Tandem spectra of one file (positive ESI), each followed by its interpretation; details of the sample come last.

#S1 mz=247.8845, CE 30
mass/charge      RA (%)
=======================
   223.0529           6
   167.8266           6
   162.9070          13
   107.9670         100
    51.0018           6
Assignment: Reads as inorganic or metal-containing ion. (p = 0.65). RT = 1404 s

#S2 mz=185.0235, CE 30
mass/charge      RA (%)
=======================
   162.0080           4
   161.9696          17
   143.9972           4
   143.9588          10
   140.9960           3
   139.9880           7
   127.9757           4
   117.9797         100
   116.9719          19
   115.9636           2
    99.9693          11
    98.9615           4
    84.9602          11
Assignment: Reads as inorganic or metal-containing ion. This scan alone may not settle the call. (p = 0.78) The spectrum may be mixed. RT = 1401 s

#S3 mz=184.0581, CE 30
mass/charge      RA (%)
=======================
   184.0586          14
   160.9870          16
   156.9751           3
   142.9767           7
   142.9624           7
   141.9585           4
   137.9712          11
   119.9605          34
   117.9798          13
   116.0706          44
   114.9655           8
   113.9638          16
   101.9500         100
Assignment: Reads as inorganic or metal-containing ion. (p = 0.80) The spectrum may be mixed. RT = 1404 s

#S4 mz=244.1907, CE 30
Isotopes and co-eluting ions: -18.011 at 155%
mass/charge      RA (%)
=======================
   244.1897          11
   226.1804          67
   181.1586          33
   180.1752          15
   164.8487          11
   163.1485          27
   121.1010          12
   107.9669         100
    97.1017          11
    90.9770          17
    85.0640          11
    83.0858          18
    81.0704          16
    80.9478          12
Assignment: C13H26NO3+; most likely C13H25NO3 as [M+H]+. No structure assigned. (p = 0.92). RT = 1404 s.
Assigned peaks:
- 81.0704: C6H9+
- 83.0858: C6H11+
- 85.0640: C5H9O+
- 97.1017: C7H13+
- 121.1010: C9H13+
- 163.1485: C12H19+
- 180.1752: C12H22N+
- 181.1586: C12H21O+
- 226.1804: C13H24NO2+
- 244.1897: C13H26NO3+ precursor
Chance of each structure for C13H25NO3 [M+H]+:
- 0.12 13-amino-13-oxotridecanoic acid, NC(=O)CCCCCCCCCCCC(=O)O (in silico)
- 0.88 other

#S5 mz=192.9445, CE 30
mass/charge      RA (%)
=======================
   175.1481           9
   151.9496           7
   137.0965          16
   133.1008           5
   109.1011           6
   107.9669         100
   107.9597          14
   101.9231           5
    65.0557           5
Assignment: No confident formula. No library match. RT = 1397 s

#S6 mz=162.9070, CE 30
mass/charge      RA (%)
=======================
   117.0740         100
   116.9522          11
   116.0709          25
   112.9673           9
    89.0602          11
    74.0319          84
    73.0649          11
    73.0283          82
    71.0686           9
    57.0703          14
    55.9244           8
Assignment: No confident formula. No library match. The spectrum may be mixed. RT = 1394 s

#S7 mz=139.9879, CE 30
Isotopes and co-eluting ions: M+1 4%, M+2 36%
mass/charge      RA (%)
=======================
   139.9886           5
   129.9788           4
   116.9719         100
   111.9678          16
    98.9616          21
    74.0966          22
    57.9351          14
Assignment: Reads as inorganic or metal-containing ion. (p = 0.80). RT = 1398 s

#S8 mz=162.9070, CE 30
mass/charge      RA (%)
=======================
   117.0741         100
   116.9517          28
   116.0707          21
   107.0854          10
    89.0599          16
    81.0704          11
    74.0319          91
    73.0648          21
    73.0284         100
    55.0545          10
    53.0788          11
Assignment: No confident formula. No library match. The spectrum may be mixed. RT = 1400 s

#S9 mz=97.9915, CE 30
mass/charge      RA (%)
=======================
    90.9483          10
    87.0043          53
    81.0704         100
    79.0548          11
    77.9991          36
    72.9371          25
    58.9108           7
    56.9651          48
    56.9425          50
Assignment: No confident formula. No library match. The spectrum may be mixed. RT = 1398 s

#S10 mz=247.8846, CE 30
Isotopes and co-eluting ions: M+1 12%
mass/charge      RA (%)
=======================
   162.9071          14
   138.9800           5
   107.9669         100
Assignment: Reads as inorganic or metal-containing ion. This scan alone may not settle the call. (p = 0.78). RT = 1398 s

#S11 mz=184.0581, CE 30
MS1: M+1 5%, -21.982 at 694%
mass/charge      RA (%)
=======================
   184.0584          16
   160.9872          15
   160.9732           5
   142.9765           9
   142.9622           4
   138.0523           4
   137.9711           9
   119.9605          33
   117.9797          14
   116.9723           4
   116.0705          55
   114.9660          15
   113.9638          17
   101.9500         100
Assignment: Reads as inorganic or metal-containing ion. (p = 0.80). RT = 1394 s

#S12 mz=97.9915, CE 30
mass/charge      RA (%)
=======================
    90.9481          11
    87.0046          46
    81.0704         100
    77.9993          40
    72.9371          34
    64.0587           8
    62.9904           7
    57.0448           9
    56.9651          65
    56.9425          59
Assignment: No confident formula. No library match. The spectrum may be mixed. RT = 1404 s

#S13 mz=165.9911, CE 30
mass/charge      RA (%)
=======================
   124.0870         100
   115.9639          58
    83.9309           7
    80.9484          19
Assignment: Reads as inorganic or metal-containing ion. (p = 0.80). RT = 1400 s

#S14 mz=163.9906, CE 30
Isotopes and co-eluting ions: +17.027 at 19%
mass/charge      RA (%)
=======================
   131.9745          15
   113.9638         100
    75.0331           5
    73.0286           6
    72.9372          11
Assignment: Reads as inorganic or metal-containing ion. (p = 0.80). RT = 1394 s

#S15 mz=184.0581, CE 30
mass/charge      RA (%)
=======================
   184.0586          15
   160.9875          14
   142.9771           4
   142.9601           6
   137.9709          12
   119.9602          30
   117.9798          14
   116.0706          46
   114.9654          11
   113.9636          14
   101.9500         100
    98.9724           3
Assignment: Reads as inorganic or metal-containing ion. (p = 0.80) The spectrum may be mixed. RT = 1399 s

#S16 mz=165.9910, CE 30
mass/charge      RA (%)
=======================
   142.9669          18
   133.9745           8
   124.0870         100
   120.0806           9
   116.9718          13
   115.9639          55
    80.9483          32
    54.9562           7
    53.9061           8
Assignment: Reads as inorganic or metal-containing ion. (p = 0.80). RT = 1395 s

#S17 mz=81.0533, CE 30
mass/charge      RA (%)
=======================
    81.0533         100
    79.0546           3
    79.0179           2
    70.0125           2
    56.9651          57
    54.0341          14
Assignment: No confident formula. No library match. The spectrum may be mixed. RT = 1394 s

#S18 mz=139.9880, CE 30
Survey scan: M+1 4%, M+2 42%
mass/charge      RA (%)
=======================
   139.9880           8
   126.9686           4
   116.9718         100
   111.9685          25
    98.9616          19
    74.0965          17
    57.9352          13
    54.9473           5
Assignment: Reads as inorganic or metal-containing ion. (p = 0.80). RT = 1403 s

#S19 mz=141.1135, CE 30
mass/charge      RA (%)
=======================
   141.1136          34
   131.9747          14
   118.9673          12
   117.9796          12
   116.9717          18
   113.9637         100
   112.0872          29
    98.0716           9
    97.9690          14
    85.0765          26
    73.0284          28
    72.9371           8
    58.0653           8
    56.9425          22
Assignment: The ion is C6H13N4+. Much of the strong signal is not assigned to this ion. The spectrum may be mixed. RT = 1400 s

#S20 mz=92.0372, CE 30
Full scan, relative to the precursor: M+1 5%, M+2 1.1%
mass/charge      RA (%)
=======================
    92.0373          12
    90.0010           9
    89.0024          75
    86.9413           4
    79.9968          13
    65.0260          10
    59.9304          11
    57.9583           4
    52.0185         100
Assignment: Neutral losses: HCN to 65.0260. Low-mass fragments fit 52.0185 C3H2N+. No confident formula. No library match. RT = 1396 s

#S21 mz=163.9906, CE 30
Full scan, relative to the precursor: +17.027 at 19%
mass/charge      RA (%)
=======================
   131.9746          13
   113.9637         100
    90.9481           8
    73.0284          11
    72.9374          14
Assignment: Reads as inorganic or metal-containing ion. (p = 0.80). RT = 1399 s

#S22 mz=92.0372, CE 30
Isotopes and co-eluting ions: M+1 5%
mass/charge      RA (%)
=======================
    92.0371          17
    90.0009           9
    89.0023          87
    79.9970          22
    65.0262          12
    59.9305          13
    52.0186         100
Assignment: Neutral losses: HCN to 65.0262. Low-mass fragments fit 52.0186 C3H2N+. No confident formula. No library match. RT = 1401 s

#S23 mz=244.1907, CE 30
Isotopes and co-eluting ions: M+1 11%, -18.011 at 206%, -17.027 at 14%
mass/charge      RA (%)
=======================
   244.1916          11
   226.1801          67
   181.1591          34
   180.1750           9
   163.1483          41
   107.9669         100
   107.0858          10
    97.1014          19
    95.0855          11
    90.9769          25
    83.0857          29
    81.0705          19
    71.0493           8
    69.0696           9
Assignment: C13H26NO3+; most likely C13H25NO3 as [M+H]+. No structure assigned. (p = 0.93). RT = 1394 s.
Assigned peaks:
- 69.0696: C5H9+
- 71.0493: C4H7O+
- 81.0705: C6H9+
- 83.0857: C6H11+
- 95.0855: C7H11+
- 97.1014: C7H13+
- 107.0858: C8H11+
- 163.1483: C12H19+
- 180.1750: C12H22N+
- 181.1591: C12H21O+
- 226.1801: C13H24NO2+
- 244.1916: C13H26NO3+ precursor
Chance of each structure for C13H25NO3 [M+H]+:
- 0.12 13-amino-13-oxotridecanoic acid, NC(=O)CCCCCCCCCCCC(=O)O (in silico)
- 0.88 other

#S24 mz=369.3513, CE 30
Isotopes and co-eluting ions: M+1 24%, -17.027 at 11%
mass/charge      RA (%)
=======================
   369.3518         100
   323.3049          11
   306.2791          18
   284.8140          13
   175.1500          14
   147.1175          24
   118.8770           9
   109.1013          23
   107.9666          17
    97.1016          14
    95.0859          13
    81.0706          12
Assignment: Tentative composition C27H45+. (p = 0.50). RT = 1401 s.
Assigned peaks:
- 81.0706: C6H9+
- 95.0859: C7H11+
- 97.1016: C7H13+
- 109.1013: C8H13+
- 147.1175: C11H15+
- 369.3518: C27H45+ precursor
Chance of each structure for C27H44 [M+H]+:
- 0.12 CC(C)CCCC(C)C1CCC2C3=CCC4CCCCC4(C)C3=CCC21C
- 0.88 other

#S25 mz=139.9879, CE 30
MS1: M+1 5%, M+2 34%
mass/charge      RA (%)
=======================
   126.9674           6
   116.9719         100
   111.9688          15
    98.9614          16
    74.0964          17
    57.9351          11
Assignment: Reads as inorganic or metal-containing ion. (p = 0.80). RT = 1393 s

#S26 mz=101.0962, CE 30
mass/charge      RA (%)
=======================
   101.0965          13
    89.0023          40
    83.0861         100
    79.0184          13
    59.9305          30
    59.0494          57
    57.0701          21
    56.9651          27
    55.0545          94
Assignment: C6H13O+; most likely C6H12O as [M+H]+. No structure assigned. (p = 0.90) The spectrum may be mixed. RT = 1395 s.
Assigned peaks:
- 55.0545: C4H7+
- 57.0701: C4H9+
- 59.0494: C3H7O+
- 83.0861: C6H11+
- 101.0965: C6H13O+ precursor
Chance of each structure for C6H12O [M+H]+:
- 0.34 Methyl isobutyl ketone, CC(=O)CC(C)C
- 0.03 3-Hexen-1-ol, CCC=CCCO
- 0.03 Ethyl isopropyl ketone, CCC(=O)C(C)C
- 0.60 other

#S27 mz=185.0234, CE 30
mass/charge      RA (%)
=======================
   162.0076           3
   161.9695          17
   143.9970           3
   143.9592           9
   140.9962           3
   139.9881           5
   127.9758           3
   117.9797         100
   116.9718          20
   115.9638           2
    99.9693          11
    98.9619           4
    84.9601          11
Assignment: Reads as inorganic or metal-containing ion. This scan alone may not settle the call. (p = 0.78) The spectrum may be mixed. RT = 1396 s

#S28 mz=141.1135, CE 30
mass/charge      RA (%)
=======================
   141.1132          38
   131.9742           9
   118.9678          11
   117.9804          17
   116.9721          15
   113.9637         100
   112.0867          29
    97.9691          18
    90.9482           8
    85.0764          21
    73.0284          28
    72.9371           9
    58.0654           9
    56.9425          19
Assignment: The ion is C6H13N4+. Much of the strong signal is not assigned to this ion. The spectrum may be mixed. RT = 1395 s

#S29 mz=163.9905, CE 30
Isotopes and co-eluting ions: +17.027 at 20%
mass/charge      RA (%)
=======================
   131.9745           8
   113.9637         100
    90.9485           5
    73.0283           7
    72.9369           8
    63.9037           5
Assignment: Reads as inorganic or metal-containing ion. (p = 0.80). RT = 1405 s

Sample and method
Mass spectrometer: Thermo Q Exactive Orbitrap
Preparation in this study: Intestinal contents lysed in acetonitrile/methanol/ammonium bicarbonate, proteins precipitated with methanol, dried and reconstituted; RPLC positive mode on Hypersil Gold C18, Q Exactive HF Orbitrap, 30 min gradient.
Run type: pooled QC
Sample metadata: chromatography: Reversed phase; Thermo Hypersil GOLD aQ (100 x 2.1mm,1.9um); material: Feces
Title: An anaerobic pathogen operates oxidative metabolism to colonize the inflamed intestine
